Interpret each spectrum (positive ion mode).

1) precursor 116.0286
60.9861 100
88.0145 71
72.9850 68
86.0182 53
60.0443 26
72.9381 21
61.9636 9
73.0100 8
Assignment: Neutral losses: CH2O to 86.0182. Elutes at 11.3 min.

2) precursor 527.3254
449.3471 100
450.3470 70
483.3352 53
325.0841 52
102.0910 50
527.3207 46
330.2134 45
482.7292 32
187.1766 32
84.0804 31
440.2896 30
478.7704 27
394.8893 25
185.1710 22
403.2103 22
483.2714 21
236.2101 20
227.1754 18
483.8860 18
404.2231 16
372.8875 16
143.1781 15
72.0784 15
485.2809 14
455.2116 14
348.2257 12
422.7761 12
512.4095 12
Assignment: Neutral losses: C3H6 to 485.2809, CO2 to 483.3352. Low-mass fragments fit 84.0804 C5H10N+. Possible markers: 84.0804 (lysine or pipecolate immonium). Elutes at 11.3 min.

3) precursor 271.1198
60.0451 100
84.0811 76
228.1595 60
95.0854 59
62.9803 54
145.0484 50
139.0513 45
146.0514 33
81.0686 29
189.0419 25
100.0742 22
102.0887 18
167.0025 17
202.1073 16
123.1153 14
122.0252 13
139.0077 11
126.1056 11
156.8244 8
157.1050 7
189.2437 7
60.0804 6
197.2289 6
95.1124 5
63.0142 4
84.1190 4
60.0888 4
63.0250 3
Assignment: Low-mass fragments fit 95.0854 C7H11+, 84.0811 C5H10N+, 60.0804 C3H10N+, 60.0451 C2H6NO+. Possible markers: 84.0811 (lysine or pipecolate immonium). Elutes at 11.5 min.

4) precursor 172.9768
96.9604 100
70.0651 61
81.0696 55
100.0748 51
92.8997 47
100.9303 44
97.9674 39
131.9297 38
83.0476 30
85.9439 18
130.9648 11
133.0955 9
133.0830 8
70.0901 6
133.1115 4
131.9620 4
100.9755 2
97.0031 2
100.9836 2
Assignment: Not annotated. Elutes at 11.6 min.

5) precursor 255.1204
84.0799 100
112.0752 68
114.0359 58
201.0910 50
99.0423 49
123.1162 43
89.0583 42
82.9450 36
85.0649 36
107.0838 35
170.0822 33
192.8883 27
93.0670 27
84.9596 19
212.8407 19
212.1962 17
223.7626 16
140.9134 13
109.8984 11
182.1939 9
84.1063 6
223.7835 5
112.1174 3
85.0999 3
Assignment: Neutral losses: C6H10O5 to 93.0670. Low-mass fragments fit 123.1162 C9H15+, 84.0799 C5H10N+. Possible markers: 84.0799 (lysine or pipecolate immonium). Elutes at 11.6 min.

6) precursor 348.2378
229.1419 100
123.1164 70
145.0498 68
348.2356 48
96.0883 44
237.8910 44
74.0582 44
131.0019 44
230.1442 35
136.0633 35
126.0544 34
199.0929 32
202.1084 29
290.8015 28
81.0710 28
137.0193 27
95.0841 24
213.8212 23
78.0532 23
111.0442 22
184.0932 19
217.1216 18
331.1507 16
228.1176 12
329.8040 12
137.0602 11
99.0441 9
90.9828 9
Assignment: Low-mass fragments fit 123.1164 C9H15+, 111.0442 C6H7O2+. Elutes at 11.6 min.

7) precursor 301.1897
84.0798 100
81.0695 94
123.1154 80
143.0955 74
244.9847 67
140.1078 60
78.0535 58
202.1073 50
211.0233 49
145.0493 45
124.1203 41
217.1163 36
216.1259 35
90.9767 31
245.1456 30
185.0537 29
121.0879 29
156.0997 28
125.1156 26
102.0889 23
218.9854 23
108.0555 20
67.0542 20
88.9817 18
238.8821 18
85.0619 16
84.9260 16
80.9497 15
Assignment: Low-mass fragments fit 140.1078 C8H14NO+, 108.0555 C5H6N3+, 81.0695 C6H9+, 67.0542 C5H7+. Elutes at 11.6 min.

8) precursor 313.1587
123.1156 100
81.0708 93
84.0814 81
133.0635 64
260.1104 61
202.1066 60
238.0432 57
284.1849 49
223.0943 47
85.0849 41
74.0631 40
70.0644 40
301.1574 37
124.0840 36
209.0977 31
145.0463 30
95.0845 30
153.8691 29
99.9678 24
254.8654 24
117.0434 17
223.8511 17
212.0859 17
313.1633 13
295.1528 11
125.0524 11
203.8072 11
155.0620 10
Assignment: Low-mass fragments fit 84.0814 C5H10N+, 81.0708 C6H9+, 70.0644 C4H8N+. Possible markers: 84.0814 (lysine or pipecolate immonium), 70.0644 (proline immonium). Elutes at 11.6 min.

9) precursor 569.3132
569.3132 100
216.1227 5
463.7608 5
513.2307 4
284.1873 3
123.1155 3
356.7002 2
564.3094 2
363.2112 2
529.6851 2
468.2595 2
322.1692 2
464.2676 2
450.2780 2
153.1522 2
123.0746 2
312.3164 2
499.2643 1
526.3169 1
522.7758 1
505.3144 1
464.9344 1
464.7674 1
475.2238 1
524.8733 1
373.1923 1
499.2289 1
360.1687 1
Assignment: Best ion formula, uncertain: C24H50NaO13+. This ion alone may not settle the call. Elutes at 11.7 min.

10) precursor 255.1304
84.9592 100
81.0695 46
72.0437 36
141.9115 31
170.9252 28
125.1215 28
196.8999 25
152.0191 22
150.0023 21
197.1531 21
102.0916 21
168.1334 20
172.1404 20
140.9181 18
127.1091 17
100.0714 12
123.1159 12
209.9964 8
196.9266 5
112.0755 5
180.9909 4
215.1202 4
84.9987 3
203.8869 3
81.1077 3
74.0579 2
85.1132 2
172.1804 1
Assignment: Low-mass fragments fit 102.0916 C5H12NO+, 81.0695 C6H9+, 72.0437 C3H6NO+. Elutes at 11.7 min.

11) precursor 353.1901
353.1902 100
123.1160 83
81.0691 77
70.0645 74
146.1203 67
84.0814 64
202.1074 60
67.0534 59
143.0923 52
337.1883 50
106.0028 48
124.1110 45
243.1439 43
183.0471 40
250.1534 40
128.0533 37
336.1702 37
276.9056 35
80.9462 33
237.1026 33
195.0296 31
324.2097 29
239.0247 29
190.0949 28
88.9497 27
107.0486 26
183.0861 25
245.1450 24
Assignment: Low-mass fragments fit 143.0923 C5H11N4O+, 123.1160 C9H15+, 84.0814 C5H10N+, 81.0691 C6H9+, 70.0645 C4H8N+, 67.0534 C5H7+. Possible markers: 84.0814 (lysine or pipecolate immonium), 70.0645 (proline immonium). Elutes at 11.9 min.

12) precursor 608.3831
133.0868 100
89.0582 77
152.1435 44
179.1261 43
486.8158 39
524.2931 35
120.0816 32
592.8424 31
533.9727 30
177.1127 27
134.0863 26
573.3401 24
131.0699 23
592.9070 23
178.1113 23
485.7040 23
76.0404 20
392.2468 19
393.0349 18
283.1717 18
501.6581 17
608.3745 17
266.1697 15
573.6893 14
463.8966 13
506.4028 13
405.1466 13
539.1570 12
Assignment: Best ion formula, uncertain: C26H58NO14+. Elutes at 12.0 min.

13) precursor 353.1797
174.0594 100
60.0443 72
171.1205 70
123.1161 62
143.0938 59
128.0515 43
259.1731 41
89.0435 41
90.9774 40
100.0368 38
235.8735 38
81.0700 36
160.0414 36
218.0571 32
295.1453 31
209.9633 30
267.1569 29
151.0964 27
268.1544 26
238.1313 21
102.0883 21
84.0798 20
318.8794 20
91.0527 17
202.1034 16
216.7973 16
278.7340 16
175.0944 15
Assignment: Low-mass fragments fit 123.1161 C9H15+, 81.0700 C6H9+, 60.0443 C2H6NO+. Elutes at 12.1 min.

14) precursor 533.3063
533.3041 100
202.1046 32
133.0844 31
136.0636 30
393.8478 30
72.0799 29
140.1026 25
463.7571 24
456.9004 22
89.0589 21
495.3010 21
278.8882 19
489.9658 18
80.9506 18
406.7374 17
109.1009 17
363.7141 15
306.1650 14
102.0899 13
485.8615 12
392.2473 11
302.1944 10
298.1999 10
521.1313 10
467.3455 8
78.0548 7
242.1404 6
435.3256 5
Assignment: Low-mass fragments fit 109.1009 C8H13+, 89.0589 C4H9O2+, 78.0548 C2H8NO2+, 72.0799 C4H10N+. Possible markers: 89.0589 (polyethylene glycol unit). Elutes at 12.1 min.

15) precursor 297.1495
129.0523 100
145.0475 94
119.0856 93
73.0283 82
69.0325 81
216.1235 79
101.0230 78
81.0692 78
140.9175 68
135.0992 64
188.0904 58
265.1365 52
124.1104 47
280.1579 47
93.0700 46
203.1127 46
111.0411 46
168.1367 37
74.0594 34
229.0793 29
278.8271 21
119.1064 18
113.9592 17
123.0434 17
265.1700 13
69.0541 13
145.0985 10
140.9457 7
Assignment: Low-mass fragments fit 119.1064 C6H15O2+, 119.0856 C9H11+, 101.0230 C4H5O3+, 93.0700 C7H9+, 81.0692 C6H9+, 74.0594 C3H8NO+, 73.0283 C3H5O2+. Elutes at 12.2 min.

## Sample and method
Organism: Homo sapiens
Acquired on: 6540 Q-TOF LC/MS
Treatment: anti-CD3/CD28 antibodies
Time: 16 h
Material: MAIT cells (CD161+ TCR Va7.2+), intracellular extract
Dataset: Metabolomics Workbench ST001653 - GNPS Mucosal-Associated-Invariant-T (MAIT) cells stimulated with IL-12/IL-12, anti-CD3/CD28 or both for 16 hours
Accession: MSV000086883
